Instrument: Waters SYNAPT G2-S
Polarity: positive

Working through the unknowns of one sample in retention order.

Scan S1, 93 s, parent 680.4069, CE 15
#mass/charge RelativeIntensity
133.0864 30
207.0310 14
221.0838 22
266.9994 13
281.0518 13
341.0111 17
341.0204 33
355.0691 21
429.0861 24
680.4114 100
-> By mass alone: 133.0864 C6H13O3+. Commonly read as 133.0864 (polyethylene glycol unit), though other structures fit. No confident formula. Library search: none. The spectrum may be mixed.

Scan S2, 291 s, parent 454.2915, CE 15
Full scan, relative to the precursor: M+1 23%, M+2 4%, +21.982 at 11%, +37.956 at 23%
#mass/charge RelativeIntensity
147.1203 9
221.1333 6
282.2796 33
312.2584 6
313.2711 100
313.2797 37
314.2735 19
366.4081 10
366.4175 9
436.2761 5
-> Ion formula C21H45NO7P+; adduct and structure open.

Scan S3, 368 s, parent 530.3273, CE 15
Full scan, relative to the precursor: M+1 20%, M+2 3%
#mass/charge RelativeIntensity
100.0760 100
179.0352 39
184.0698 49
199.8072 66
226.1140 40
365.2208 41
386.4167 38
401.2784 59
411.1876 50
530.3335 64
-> By mass alone: 100.0760 C5H10NO+. No confident formula. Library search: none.

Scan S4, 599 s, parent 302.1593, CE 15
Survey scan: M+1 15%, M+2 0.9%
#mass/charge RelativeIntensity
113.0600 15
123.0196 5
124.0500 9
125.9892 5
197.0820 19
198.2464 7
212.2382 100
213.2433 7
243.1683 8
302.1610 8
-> By mass alone: 123.0196 C5H3N2O2+, 113.0600 C6H9O2+. No confident formula. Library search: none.

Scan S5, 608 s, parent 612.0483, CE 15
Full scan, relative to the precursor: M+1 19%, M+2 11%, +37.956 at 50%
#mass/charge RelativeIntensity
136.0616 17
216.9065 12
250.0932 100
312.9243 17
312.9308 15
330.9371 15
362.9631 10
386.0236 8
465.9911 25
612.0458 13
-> Best ion formula, uncertain: C16H25KN5O14P2+. Another ion of the same compound would help confirm this.

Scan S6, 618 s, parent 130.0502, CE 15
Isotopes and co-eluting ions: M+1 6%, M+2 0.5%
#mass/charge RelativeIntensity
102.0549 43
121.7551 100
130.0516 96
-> Best ion formula, uncertain: C5H8NO3+. Possibly formed in the source.

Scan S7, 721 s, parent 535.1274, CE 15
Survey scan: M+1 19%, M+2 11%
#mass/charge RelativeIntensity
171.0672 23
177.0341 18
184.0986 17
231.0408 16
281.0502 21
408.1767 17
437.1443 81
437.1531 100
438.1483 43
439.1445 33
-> Precursor loses H3PO4 to 437.1531. No confident formula. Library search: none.

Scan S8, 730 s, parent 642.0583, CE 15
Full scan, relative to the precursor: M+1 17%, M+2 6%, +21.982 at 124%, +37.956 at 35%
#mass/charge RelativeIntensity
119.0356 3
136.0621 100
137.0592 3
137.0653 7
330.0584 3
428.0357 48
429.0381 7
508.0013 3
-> By mass alone: 136.0621 C5H6N5+. Commonly read as 136.0621 (protonated adenine), though other structures fit. Ranked ion formulas (unconfirmed): C17H22N7O16P2+ 0.62. The first would be C17H21N7O16P2 as [M+H]+. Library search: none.

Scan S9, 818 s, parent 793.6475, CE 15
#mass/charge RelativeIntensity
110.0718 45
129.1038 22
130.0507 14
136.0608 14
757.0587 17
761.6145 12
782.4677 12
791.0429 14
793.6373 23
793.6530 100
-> By mass alone: 130.0507 C5H8NO3+. No confident formula. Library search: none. The spectrum may be mixed.

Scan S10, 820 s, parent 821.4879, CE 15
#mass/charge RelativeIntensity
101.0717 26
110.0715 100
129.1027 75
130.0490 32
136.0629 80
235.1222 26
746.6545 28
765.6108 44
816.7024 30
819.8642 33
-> By mass alone: 129.1027 C6H13N2O+, 110.0715 C5H8N3+, 101.0717 C4H9N2O+. Commonly read as 110.0715 (histidine immonium), though other structures fit. No confident formula. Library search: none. The spectrum may be mixed.

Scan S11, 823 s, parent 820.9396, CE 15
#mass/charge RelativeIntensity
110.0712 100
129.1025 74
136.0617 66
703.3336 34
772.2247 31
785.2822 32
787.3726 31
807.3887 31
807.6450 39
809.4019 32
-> By mass alone: 110.0712 C5H8N3+. Commonly read as 110.0712 (histidine immonium), though other structures fit. No confident formula. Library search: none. The spectrum may be mixed.

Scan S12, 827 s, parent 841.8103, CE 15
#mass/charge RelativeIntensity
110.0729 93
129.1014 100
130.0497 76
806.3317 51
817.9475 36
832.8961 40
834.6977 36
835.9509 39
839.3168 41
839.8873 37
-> By mass alone: 130.0497 C5H8NO3+. No confident formula. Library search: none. The spectrum may be mixed.

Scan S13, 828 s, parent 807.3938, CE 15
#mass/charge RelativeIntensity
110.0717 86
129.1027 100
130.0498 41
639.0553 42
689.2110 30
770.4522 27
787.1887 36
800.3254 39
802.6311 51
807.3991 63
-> By mass alone: 130.0498 C5H8NO3+, 129.1027 C6H13N2O+, 110.0717 C5H8N3+. Commonly read as 110.0717 (histidine immonium), though other structures fit. No confident formula. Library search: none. The spectrum may be mixed.

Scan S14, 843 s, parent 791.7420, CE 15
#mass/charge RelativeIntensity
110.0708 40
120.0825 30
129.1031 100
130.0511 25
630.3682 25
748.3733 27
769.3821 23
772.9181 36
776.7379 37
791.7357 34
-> By mass alone: 129.1031 C6H13N2O+. No confident formula. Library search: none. The spectrum may be mixed.

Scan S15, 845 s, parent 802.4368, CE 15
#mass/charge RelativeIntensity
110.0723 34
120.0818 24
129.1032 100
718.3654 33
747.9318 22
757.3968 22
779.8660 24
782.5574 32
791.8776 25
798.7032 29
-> By mass alone: 129.1032 C6H13N2O+, 120.0818 C8H10N+. Commonly read as 120.0818 (phenylalanine immonium), though other structures fit. No confident formula. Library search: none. The spectrum may be mixed.

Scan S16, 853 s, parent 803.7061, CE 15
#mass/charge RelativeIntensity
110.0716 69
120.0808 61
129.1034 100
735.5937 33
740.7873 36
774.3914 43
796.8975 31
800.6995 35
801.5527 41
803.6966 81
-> By mass alone: 120.0808 C8H10N+, 110.0716 C5H8N3+. Commonly read as 120.0808 (phenylalanine immonium), 110.0716 (histidine immonium), though other structures fit. No confident formula. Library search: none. The spectrum may be mixed.

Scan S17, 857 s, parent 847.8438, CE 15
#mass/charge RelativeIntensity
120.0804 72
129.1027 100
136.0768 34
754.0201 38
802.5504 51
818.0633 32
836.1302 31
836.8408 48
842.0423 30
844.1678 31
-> By mass alone: 136.0768 C8H10NO+, 129.1027 C6H13N2O+, 120.0804 C8H10N+. Commonly read as 136.0768 (tyrosine immonium), 120.0804 (phenylalanine immonium), though other structures fit. No confident formula. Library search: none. The spectrum may be mixed.

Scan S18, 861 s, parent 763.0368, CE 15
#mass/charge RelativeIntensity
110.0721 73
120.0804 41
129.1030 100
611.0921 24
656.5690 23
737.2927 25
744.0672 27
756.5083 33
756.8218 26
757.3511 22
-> By mass alone: 129.1030 C6H13N2O+, 120.0804 C8H10N+. Commonly read as 120.0804 (phenylalanine immonium), though other structures fit. No confident formula. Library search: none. The spectrum may be mixed.

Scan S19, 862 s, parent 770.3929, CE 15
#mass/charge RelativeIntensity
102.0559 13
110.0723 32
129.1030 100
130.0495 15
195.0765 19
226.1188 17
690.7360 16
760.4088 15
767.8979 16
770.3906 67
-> By mass alone: 130.0495 C5H8NO3+, 129.1030 C6H13N2O+, 102.0559 C4H8NO2+. No confident formula. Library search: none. The spectrum may be mixed.

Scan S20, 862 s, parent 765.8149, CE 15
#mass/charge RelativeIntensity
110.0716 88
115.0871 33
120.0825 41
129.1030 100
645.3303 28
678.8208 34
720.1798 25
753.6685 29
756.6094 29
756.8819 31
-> By mass alone: 129.1030 C6H13N2O+, 115.0871 C5H11N2O+, 110.0716 C5H8N3+. Commonly read as 110.0716 (histidine immonium), though other structures fit. No confident formula. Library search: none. The spectrum may be mixed.

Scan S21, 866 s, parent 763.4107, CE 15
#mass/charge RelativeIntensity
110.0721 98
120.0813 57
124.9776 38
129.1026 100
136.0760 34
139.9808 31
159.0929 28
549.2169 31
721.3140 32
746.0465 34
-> By mass alone: 136.0760 C8H10NO+, 129.1026 C6H13N2O+, 120.0813 C8H10N+. Commonly read as 136.0760 (tyrosine immonium), 120.0813 (phenylalanine immonium), though other structures fit. No confident formula. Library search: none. The spectrum may be mixed.

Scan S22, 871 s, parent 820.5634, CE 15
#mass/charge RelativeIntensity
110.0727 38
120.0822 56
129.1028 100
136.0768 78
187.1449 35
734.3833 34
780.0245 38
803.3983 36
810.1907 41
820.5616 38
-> By mass alone: 136.0768 C8H10NO+, 129.1028 C6H13N2O+. Commonly read as 136.0768 (tyrosine immonium), though other structures fit. No confident formula. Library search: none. The spectrum may be mixed.

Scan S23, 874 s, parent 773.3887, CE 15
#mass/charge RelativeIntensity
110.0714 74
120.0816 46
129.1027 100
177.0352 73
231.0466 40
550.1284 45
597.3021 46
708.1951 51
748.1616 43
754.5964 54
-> By mass alone: 129.1027 C6H13N2O+, 120.0816 C8H10N+, 110.0714 C5H8N3+. Commonly read as 120.0816 (phenylalanine immonium), 110.0714 (histidine immonium), though other structures fit. No confident formula. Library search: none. The spectrum may be mixed.

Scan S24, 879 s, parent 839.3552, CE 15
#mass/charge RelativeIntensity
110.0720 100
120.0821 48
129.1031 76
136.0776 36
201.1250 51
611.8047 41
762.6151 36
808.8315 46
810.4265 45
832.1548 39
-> By mass alone: 129.1031 C6H13N2O+. No confident formula. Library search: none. The spectrum may be mixed.

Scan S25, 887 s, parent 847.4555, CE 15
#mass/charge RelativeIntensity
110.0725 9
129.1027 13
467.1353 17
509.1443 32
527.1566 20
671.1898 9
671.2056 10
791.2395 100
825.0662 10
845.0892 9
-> By mass alone: 129.1027 C6H13N2O+. No confident formula. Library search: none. The spectrum may be mixed.

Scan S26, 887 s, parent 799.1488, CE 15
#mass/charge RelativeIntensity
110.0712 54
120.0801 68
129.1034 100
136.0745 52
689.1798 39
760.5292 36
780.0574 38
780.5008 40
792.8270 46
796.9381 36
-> By mass alone: 129.1034 C6H13N2O+, 110.0712 C5H8N3+. Commonly read as 110.0712 (histidine immonium), though other structures fit. No confident formula. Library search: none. The spectrum may be mixed.

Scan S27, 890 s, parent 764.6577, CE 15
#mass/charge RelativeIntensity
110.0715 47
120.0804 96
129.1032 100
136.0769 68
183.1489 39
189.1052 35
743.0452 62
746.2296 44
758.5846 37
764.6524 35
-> By mass alone: 136.0769 C8H10NO+, 129.1032 C6H13N2O+, 120.0804 C8H10N+, 110.0715 C5H8N3+. Commonly read as 136.0769 (tyrosine immonium), 120.0804 (phenylalanine immonium), 110.0715 (histidine immonium), though other structures fit. No confident formula. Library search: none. The spectrum may be mixed.

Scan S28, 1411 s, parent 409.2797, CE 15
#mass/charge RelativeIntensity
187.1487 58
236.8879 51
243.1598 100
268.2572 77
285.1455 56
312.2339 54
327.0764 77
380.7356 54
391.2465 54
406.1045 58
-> No confident formula. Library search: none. The spectrum may be mixed.
